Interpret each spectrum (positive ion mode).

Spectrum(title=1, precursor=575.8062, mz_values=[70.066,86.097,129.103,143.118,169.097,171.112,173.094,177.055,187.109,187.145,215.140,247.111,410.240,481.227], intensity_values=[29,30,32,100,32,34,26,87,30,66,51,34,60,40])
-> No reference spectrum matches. No confident formula. Small ions: 129.103 C6H13N2O+, 86.097 C5H12N+. RT = 180 s

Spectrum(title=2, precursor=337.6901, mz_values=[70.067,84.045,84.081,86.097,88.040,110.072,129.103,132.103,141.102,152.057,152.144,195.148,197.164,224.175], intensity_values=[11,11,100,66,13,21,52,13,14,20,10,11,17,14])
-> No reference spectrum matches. No confident formula. Small ions: 132.103 C6H14NO2+, 129.103 C6H13N2O+, 88.040 C3H6NO2+, 86.097 C5H12N+, 84.081 C5H10N+, 84.045 C4H6NO+. RT = 171 s

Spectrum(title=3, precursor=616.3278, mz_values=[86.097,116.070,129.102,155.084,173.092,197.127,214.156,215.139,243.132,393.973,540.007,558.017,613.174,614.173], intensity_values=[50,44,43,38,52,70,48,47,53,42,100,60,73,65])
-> Ion C26H46N7O10+, likely [M+H]+ of C26H45N7O10; structure open. This scan alone may not settle the call. RT = 188 s.
Peak assignments: 86.097 C5H12N+ | 173.092 C7H13N2O3+ | 197.127 C8H15N5O+• | 214.156 C10H20N3O2+ | 215.139 C10H19N2O3+ | 243.132 C9H17N5O3+•

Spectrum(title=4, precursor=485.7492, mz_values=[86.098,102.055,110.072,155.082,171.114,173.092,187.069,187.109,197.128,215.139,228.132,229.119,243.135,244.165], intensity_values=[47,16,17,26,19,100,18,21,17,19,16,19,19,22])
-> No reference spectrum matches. No confident formula. Small ions: 173.092 C7H13N2O3+, 110.072 C5H8N3+, 102.055 C4H8NO2+. RT = 178 s

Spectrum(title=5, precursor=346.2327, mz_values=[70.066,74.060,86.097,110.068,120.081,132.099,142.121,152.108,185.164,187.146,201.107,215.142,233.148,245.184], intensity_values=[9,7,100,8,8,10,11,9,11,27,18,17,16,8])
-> Ion C16H32N3O5+, likely [M+H]+ of C16H31N3O5; structure open. This scan alone may not settle the call. RT = 196 s.
Peak assignments: 70.066 C4H8N+ | 74.060 C3H8NO+ | 86.097 C5H12N+ | 120.081 C8H10N+ | 152.108 C9H14NO+ | 187.146 C9H19N2O2+ | 215.142 C13H17N3+•

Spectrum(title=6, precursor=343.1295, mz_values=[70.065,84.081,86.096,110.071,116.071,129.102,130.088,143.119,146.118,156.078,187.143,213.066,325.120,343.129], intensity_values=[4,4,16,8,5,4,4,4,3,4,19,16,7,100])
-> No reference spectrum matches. No confident formula. Precursor loses H2O to 325.120. Small ions: 146.118 C7H16NO2+, 143.119 C7H15N2O+, 116.071 C5H10NO2+, 110.071 C5H8N3+, 86.096 C5H12N+, 84.081 C5H10N+, 70.065 C4H8N+. RT = 183 s

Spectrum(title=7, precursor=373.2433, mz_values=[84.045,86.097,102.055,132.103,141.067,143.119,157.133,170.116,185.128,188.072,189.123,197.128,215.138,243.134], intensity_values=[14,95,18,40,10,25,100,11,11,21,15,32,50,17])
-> Ion C17H33N4O5+, likely [M+H]+ of C17H32N4O5; structure open. Likely class: Polypeptides. RT = 193 s.
Peak assignments: 84.045 C4H6NO+ | 86.097 C5H12N+ | 102.055 C4H8NO2+ | 132.103 C6H14NO2+ | 141.067 C6H9N2O2+ | 143.119 C7H15N2O+ | 188.072 C11H10NO2+ | 189.123 C8H17N2O3+ | 243.134 C11H19N2O4+

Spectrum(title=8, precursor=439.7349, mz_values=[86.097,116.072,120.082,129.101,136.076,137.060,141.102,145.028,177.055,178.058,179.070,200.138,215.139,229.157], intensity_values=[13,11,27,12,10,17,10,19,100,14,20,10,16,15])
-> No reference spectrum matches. No confident formula. Small ions: 120.082 C8H10N+, 116.072 C5H10NO2+, 86.097 C5H12N+. RT = 185 s

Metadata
Species: Acinonyx jubatus
Acquired on: maXis
Material: feces
Health: unhealthy (liver necrosis syndrome or other condition)
Dataset: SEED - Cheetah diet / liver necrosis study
